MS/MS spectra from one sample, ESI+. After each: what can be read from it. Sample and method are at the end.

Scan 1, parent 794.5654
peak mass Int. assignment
1 184.0392 100 C11H6NO2+
2 735.5278 17 C43H76O7P+ (loss of C2H5NO)
Tentative composition C45H81NO8P+. It comes off at 51.1 min.

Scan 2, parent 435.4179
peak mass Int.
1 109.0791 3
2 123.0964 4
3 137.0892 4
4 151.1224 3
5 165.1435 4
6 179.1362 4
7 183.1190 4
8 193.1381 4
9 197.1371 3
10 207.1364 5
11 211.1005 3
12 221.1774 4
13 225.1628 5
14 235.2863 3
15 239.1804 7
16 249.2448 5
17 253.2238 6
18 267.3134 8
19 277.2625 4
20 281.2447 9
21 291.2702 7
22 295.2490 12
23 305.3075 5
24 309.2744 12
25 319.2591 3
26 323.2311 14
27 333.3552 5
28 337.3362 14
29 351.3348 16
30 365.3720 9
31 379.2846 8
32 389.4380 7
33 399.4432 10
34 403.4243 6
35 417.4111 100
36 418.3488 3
Composition C29H55O2+; not identified further. A better scan would help confirm this. It comes off at 51.7 min.

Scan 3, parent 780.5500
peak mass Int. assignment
1 95.0854 2
2 121.1010 2
3 124.9996 4
4 146.9814 83
5 184.0729 100 C5H15NO4P+
6 237.2206 2
7 265.2519 2
8 439.2209 3
9 467.2530 3
10 575.5020 35 C37H67O4+
11 597.4845 48
12 721.4756 8 C41H70O8P+ (loss of C3H9N)
13 780.5485 2 precursor
Likely the lipid PC 36:5 (C44H78NO8P, [M+H]+). It comes off at 52.7 min.

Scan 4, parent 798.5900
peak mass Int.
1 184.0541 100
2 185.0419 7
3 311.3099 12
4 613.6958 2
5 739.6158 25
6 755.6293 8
Tentative composition C45H83NO8P+. The selected precursor is its M+2 isotope peak. It comes off at 55.1 min.

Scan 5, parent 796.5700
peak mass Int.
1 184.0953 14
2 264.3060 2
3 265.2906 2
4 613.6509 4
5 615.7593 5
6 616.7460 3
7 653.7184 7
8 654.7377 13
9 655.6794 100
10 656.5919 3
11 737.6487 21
Tentative composition C45H81NO8P+. The selected precursor is its M+2 isotope peak. It comes off at 57.0 min.

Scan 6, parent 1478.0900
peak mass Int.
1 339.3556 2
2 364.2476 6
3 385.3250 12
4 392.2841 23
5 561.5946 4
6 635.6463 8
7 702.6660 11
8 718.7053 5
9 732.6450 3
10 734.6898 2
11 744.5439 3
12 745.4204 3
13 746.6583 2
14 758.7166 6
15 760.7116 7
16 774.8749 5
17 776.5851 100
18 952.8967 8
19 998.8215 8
Tentative composition C82H156N2NaO14P2+. Another ion of the same compound would help confirm this. Some main peaks are unassigned, so the spectrum may be mixed. It comes off at 57.6 min.

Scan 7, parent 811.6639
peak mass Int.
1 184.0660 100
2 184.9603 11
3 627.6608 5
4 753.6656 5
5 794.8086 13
Tentative composition C47H92N2O6P+. A better scan would help confirm this. It comes off at 58.5 min.

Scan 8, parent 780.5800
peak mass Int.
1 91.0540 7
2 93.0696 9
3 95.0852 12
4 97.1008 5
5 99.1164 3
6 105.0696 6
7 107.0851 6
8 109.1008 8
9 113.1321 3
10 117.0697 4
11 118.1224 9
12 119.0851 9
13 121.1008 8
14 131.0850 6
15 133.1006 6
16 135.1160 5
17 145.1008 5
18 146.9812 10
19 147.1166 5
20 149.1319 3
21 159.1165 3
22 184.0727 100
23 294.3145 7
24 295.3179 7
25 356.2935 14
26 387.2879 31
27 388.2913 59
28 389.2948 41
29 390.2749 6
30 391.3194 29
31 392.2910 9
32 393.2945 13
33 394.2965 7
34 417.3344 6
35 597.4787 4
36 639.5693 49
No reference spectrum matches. Formula: undetermined. Low-mass fragments fit 133.1006 C10H13+, 131.0850 C10H11+, 121.1008 C9H13+, 119.0851 C9H11+, 118.1224 C6H16NO+, 109.1008 C8H13+, 107.0851 C8H11+, 105.0696 C8H9+, 95.0852 C7H11+, 93.0696 C7H9+, 91.0540 C7H7+. It comes off at 59.2 min.

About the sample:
Organism: Homo sapiens
MS platform: LTQ Orbitrap Velos
Run details: material: primary lung fibroblasts; method: lipidomics LC-MS/MS, HSST3 column, positive mode; time: 0 h; treatment: mock infection (control)
Study: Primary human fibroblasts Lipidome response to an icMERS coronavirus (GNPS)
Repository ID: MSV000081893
